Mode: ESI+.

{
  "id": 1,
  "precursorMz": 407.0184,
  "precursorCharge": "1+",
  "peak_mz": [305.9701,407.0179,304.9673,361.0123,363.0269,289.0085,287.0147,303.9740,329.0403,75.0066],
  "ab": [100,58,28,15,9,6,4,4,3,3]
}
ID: Mass differences fit CH2O2 to 361.0123. Candidate ion formulas, none certain: C16H16BrN4O2S+ (score 0.09, explains 92%). Retention time: 7.6 min.

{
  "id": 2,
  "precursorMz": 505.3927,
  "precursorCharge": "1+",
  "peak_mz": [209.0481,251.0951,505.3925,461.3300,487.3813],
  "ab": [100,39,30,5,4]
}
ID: Candidate ion formulas, none certain: C28H57O5S+ (score 0.60, explains 83%). If right, neutral C28H56O5S, [M+H]+. If C28H57O5S+: fragment formulas: 487.3813 C28H55O4S+, 461.3300 C25H49O5S+, 251.0951 C10H19O5S+, 209.0481 C7H13O5S+. Retention time: 8.2 min.

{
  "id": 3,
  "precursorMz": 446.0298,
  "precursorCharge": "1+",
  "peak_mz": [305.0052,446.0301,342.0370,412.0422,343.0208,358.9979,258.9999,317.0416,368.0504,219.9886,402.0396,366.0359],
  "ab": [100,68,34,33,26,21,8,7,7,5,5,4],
  "assignment": ["C13H9N2O3S2+ (loss of C6H7NOS)","C19H16N3O4S3+ precursor","C16H12N3O2S2+ (loss of C3H4O2S)","C19H14N3O4S2+ (loss of H2S)","C16H11N2O3S2+ (loss of C3H5NOS)","C16H11N2O2S3+ (loss of C3H5NO2)","C12H7N2OS2+ (loss of C7H9NO3S)","C15H13N2O2S2+ (loss of C4H3NO2S)","","C10H6NOS2+","C18H16N3O2S3+ (loss of CO2)","C18H12N3O2S2+ (loss of CH4O2S)"]
}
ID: Tentative composition C19H16N3O4S3+. Estimated probability 0.71. Retention time: 7.7 min.

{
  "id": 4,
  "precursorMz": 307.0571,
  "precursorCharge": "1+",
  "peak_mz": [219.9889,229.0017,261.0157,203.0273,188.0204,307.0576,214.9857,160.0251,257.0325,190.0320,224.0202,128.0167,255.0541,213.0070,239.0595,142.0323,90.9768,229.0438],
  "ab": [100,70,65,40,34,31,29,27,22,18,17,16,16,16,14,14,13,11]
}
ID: Mass differences fit C2H6O to 261.0157. Candidate ion formulas, none certain: C14H15N2O2S2+ (score 0.64, explains 78%). If right, neutral C14H14N2O2S2, [M+H]+. If C14H15N2O2S2+: fragment formulas: 261.0157 C12H9N2OS2+, 229.0438 C12H9N2OS+, 224.0202 C10H10NOS2+, 219.9889 C10H6NOS2+, 203.0273 C10H7N2OS+, 190.0320 C10H8NOS+, 188.0204 C7H10NOS2+, 160.0251 C6H10NS2+, 142.0323 C6H8NOS+, 128.0167 C5H6NOS+. Retention time: 7.8 min.

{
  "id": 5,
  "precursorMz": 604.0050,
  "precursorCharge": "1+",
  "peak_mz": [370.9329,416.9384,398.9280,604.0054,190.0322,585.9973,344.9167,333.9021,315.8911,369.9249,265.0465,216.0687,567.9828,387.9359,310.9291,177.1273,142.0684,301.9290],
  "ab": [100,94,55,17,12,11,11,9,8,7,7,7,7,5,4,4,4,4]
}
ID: Likely inorganic or metal-containing ion. Estimated probability 0.80. Retention time: 7.7 min.

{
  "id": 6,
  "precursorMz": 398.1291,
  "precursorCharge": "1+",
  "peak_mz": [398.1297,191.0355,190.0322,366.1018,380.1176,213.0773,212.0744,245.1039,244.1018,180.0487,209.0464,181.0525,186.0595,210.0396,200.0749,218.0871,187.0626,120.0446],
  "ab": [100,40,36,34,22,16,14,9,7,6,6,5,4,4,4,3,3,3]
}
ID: Ion formula C18H25N2O4S2+; adduct and structure open. What was isolated is the M+1 isotope of that ion. Retention time: 7.6 min.

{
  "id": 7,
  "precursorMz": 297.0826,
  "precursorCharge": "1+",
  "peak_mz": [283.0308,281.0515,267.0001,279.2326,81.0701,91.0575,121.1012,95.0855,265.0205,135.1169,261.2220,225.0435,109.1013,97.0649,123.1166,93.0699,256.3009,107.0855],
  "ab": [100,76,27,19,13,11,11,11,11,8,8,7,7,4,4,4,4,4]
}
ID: Likely iron adduct ion: FeC10H25O4S+. Estimated probability 0.68. Retention time: 7.7 min.

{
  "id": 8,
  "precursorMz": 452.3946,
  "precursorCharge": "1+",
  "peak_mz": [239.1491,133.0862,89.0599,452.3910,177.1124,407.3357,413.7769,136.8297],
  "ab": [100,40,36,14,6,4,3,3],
  "assignment": ["C10H23O6+","","","C24H54NO6+ precursor","","","",""]
}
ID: [M+NH4]+ of C24H50O6; probably CCCCCCCCCCCCCCOCCOCCOCCOCCOCCO or a near isomer. Class: Organooxygen compounds. Estimated probability 0.73. Retention time: 8.2 min.
Structure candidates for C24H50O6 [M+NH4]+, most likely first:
CCCCCCCCCCCCCCOCCOCCOCCOCCOCCO, p=73%
other, p=27%

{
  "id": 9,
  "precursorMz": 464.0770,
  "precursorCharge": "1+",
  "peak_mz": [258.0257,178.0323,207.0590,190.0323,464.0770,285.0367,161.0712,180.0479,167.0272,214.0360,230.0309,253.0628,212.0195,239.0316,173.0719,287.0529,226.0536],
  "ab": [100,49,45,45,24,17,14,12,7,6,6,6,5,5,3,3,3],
  "assignment": ["C10H12NO3S2+","C9H8NOS+","C10H11N2OS+","C10H8NOS+","C20H22N3O4S3+ precursor","","C9H9N2O+","C9H10NOS+","C7H7N2OS+","C9H12NOS2+","C9H12NO2S2+","","C9H10NOS2+","C10H11N2OS2+","","",""]
}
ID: Ion C20H22N3O4S3+, likely [M+H]+ of C20H21N3O4S3; structure open. Estimated probability 0.82. Retention time: 7.6 min.

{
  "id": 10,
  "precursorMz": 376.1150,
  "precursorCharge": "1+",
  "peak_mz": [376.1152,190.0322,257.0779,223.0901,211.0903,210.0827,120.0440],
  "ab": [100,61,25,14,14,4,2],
  "assignment": ["C18H22N3O2S2+ precursor","C10H8NOS+ (loss of C8H14N2OS)","C11H17N2OS2+ (loss of C7H5NO)","C11H15N2OS+ (loss of C7H7NOS)","C10H15N2OS+ (loss of C8H7NOS)","",""]
}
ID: Ion C18H22N3O2S2+, likely [M+H]+ of C18H21N3O2S2; structure open. Estimated probability 0.89. Retention time: 7.8 min.

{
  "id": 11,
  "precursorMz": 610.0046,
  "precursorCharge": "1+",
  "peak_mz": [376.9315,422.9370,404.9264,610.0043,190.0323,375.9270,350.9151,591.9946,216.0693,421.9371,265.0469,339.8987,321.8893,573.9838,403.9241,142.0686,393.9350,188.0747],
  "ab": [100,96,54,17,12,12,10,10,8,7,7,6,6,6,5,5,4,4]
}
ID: Likely inorganic or metal-containing ion. Estimated probability 0.80. Retention time: 7.7 min.

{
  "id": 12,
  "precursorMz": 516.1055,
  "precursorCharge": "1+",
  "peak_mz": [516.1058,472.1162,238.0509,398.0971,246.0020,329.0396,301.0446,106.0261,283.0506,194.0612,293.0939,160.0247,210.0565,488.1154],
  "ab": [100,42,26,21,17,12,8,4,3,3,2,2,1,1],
  "assignment": ["C22H27N3NaO4S3+ precursor","C21H27N3NaO2S3+ (loss of CO2)","","C18H21N3NaO2S2+ (loss of C4H6O2S)","","C14H14N2NaO2S2+ (loss of C8H13NO2S)","C13H14N2NaOS2+","C4H5NNaO+","","","C12H18N2NaO3S+","","",""]
}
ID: Ion C22H27N3NaO4S3+, likely [M+Na]+ of C22H27N3O4S3; structure open. Another ion of the same compound would help confirm this. Estimated probability 0.75. Retention time: 7.8 min.

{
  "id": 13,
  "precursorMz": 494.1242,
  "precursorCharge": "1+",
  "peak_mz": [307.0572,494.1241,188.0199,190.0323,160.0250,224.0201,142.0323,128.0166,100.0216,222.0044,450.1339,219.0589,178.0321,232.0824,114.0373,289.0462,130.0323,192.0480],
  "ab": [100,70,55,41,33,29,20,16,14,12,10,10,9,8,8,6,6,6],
  "assignment": ["C14H15N2O2S2+ (loss of C8H13NO2S)","C22H28N3O4S3+ precursor","C7H10NOS2+","C10H8NOS+","C6H10NS2+","C10H10NOS2+","C6H8NOS+","C5H6NOS+","C4H6NS+","C10H8NOS2+","C21H28N3O2S3+ (loss of CO2)","C11H11N2OS+","C9H8NOS+","C10H18NOS2+","C5H8NS+","C14H13N2OS2+","C5H8NOS+","C10H10NOS+"]
}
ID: Ion C22H28N3O4S3+, likely [M+H]+ of C22H27N3O4S3; structure open. Estimated probability 0.81. Retention time: 7.8 min.
Structure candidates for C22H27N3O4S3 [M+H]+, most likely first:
CC1(C(=O)O)CSC(C(C)(C)C(O)C2CSC(C3CSC(c4ccccc4C=O)=N3)N2)=N1 (in silico), p=7%
CN1C(C(=O)C(C)(C)C2=NC(C)(C(=O)O)CS2)CSC1C1CSC(c2ccccc2O)=N1 (in silico), p=3%
other, p=90%

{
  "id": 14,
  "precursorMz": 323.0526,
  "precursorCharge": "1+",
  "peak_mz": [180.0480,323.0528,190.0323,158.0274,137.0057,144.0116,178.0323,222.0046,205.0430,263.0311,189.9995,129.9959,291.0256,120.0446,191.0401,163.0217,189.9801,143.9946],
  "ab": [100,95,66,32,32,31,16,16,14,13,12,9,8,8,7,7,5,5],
  "assignment": ["C9H10NOS+ (loss of C5H5NO2S)","C14H15N2O3S2+ precursor","C10H8NOS+ (loss of C4H7NO2S)","C6H8NO2S+ (loss of C8H7NOS)","C7H5OS+ (loss of C7H10N2O2S)","C5H6NO2S+ (loss of C9H9NOS)","C9H8NOS+ (loss of C5H7NO2S)","C10H8NOS2+ (loss of C4H7NO2)","C10H9N2OS+ (loss of C4H6O2S)","C12H11N2OS2+ (loss of C2H4O2)","C6H8NO2S2+ (loss of C8H7NO)","C4H4NO2S+ (loss of C10H11NOS)","C13H11N2O2S2+ (loss of CH4O)","C7H6NO+","","C9H7OS+ (loss of C5H8N2O2S)","","C5H6NS2+ (loss of C9H9NO3)"]
}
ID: Ion C14H15N2O3S2+, likely [M+H]+ of C14H14N2O3S2; structure open. Estimated probability 0.88. Retention time: 7.6 min.

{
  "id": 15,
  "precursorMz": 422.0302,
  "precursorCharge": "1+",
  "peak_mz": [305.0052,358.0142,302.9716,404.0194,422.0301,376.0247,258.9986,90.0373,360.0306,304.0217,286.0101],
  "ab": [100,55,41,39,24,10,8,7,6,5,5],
  "assignment": ["C13H9N2O3S2+ (loss of C4H7NOS)","C16H12N3OS3+ (loss of CH2O2 + H2O)","C13H7N2OS3+ (loss of C4H9NO3)","C17H14N3O3S3+ (loss of H2O)","C17H16N3O4S3+ precursor","C16H14N3O2S3+ (loss of CH2O2)","C12H7N2OS2+ (loss of C5H9NO3S)","C3H8NS+","C16H14N3OS3+ (loss of CH2O3)","C13H10N3O2S2+ (loss of C4H6O2S)","C13H8N3OS2+ (loss of C4H8O3S)"]
}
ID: Tentative composition C17H16N3O4S3+. Estimated probability 0.69. Retention time: 7.6 min.

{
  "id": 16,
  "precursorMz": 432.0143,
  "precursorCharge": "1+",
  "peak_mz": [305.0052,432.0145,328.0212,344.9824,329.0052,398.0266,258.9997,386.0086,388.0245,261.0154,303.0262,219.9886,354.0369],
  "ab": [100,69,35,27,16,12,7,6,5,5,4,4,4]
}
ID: Mass differences fit H2S to 398.0266. Candidate ion formulas, none certain: C17H10N3O9S+ (score 0.50, explains 98%). Retention time: 7.6 min.

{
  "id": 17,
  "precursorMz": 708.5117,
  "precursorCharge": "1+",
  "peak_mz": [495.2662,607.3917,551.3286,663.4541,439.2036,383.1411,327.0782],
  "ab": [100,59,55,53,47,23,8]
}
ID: Mass differences fit C2H7N to 663.4541. Candidate ion formulas, none certain: C44H71NO4P+ (score 0.10, explains 100%). Retention time: 8.0 min.

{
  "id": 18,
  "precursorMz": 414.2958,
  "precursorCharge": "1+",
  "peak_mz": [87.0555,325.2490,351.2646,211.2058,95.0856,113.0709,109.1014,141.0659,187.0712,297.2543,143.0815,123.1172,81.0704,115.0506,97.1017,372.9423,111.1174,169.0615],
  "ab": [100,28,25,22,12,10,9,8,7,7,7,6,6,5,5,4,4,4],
  "assignment": ["C3H7N2O+","C18H33N2O3+ (loss of C3H7NO2)","C20H35N2O3+ (loss of CH5NO2)","C14H27O+","C7H11+","C5H9N2O+","C8H13+","C6H9N2O2+","C7H11N2O4+","C17H33N2O2+ (loss of C4H7NO3)","C6H11N2O2+","C9H15+","C6H9+","C4H7N2O2+","C7H13+","","C8H15+",""]
}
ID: Ion C21H40N3O5+, likely [M+H]+ of C21H39N3O5; structure open. Class: Carboxylic acids and derivatives. Estimated probability 0.82. Retention time: 7.6 min.

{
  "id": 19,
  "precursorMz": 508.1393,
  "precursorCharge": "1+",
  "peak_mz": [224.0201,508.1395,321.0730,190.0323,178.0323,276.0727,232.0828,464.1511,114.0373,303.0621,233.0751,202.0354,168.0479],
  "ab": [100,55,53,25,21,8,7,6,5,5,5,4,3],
  "assignment": ["C10H10NOS2+","C23H30N3O4S3+ precursor","C15H17N2O2S2+ (loss of C8H13NO2S)","C10H8NOS+","C9H8NOS+","C11H18NO3S2+","C10H18NOS2+","C22H30N3O2S3+ (loss of CO2)","C5H8NS+","C15H15N2OS2+","C12H13N2OS+","C8H12NOS2+",""]
}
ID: Ion C23H30N3O4S3+, likely [M+H]+ of C23H29N3O4S3; structure open. Class: Carboxylic acids and derivatives. Estimated probability 0.86. Retention time: 8.0 min.

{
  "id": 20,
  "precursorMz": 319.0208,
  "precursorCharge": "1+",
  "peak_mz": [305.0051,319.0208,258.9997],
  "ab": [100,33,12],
  "assignment": ["C13H9N2O3S2+ (loss of CH2)","C14H11N2O3S2+ precursor","C12H7N2OS2+ (loss of C2H4O2)"]
}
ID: Ion C14H11N2O3S2+, likely [M+H]+ of C14H10N2O3S2; structure open. Estimated probability 0.80. Retention time: 7.7 min.

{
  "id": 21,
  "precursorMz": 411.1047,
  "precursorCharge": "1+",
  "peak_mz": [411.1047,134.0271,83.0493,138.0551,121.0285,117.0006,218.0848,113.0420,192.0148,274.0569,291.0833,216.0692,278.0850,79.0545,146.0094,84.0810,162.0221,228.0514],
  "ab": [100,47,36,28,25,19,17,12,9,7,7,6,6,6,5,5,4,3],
  "assignment": ["C18H23N2O5S2+ precursor","C4H8NO2S+","C5H7O+","C7H8NO2+","C7H5O2+","C4H5O2S+","C9H16NO3S+ (loss of C9H7NO2S)","C6H9S+","C6H10NO2S2+","C11H16NO3S2+ (loss of C7H7NO2)","C11H19N2O3S2+ (loss of C7H4O2)","C9H14NO3S+ (loss of C9H9NO2S)","C14H16NO3S+ (loss of C4H7NO2S)","C6H7+","","C5H10N+","C5H8NO3S+","C10H14NOS2+ (loss of C8H9NO4)"]
}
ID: Tentative composition C18H23N2O5S2+. Estimated probability 0.59. Retention time: 7.7 min.

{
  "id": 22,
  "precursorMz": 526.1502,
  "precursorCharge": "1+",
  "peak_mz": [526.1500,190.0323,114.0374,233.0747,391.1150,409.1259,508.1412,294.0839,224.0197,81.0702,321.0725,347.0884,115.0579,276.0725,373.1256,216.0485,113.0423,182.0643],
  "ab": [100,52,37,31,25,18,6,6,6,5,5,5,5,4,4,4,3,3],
  "assignment": ["C23H32N3O5S3+ precursor","C10H8NOS+","C5H8NS+","C12H13N2OS+","C19H23N2O3S2+ (loss of C4H9NO2S)","C19H25N2O4S2+ (loss of C4H7NOS)","C23H30N3O4S3+ (loss of H2O)","C11H20NO4S2+","C10H10NOS2+","C6H9+","C15H17N2O2S2+","C17H19N2O2S2+ (loss of C6H13NO3S)","C6H11S+","C11H18NO3S2+","C16H25N2O4S2+ (loss of C7H7NOS)","C12H10NOS+","C6H9S+","C9H12NOS+"]
}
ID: Ion C23H32N3O5S3+, likely [M+H]+ of C23H31N3O5S3; structure open. Estimated probability 0.75. Retention time: 7.8 min.

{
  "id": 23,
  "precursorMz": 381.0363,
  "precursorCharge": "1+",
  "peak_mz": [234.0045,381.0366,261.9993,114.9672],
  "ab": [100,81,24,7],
  "assignment": ["C11H8NOS2+ (loss of C8H5NO2)","C19H13N2O3S2+ precursor","C12H8NO2S2+ (loss of C7H5NO)","C4H3S2+"]
}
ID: Tentative composition C19H13N2O3S2+. Estimated probability 0.67. Retention time: 8.1 min.

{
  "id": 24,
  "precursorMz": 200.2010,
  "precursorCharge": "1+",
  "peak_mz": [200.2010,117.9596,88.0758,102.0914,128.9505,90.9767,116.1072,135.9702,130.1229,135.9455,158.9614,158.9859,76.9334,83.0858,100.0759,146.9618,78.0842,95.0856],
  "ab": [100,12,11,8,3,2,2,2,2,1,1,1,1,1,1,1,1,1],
  "assignment": ["C12H26NO+ precursor","","C4H10NO+ (loss of C8H16)","C5H12NO+ (loss of C7H14)","","","C6H14NO+ (loss of C6H12)","","C7H16NO+ (loss of C5H10)","","","","","C6H11+ (loss of C6H15NO)","C5H10NO+ (loss of C7H16)","","","C7H11+ (loss of C5H15NO)"]
}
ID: Ion formula C12H26NO+; adduct and structure open. This scan alone may not settle the call. Estimated probability 0.97. Retention time: 7.7 min.

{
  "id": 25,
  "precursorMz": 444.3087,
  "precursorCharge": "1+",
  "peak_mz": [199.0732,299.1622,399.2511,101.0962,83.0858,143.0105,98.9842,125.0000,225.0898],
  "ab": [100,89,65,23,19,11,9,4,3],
  "assignment": ["C6H16O5P+","C12H28O6P+ (loss of C8H19NO)","C18H40O7P+ (loss of C2H7N)","C6H13O+","C6H11+","C2H8O5P+","H4O4P+","C2H6O4P+",""]
}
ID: Ion C20H47NO7P+, likely [M+NH4]+ of C20H43O7P; structure open. Estimated probability 0.85. Retention time: 7.9 min.
Structure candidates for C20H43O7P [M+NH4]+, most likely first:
CCCCCCOCCOP(=O)(OCCOCCCC)OCCOCCCC (in silico), p=10%
other, p=90%

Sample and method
Organism: Escherichia coli
Mass spectrometer: Q Exactive
Study design: Benchmarking of a chelomics approach (post-column metal infusion to detect metal-binding compounds) against native metabolomics. Tested on E. coli Nissle culture extracts with domoic acid and on purified siderophore and domoic acid standards.
Treatment: domoic acid
Strain: Nissle
Method: chelomics
Material: culture extract
Title: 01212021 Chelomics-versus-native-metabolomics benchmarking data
Keywords: siderophore, benchmarking, metal-binding, domoic acid
Accession: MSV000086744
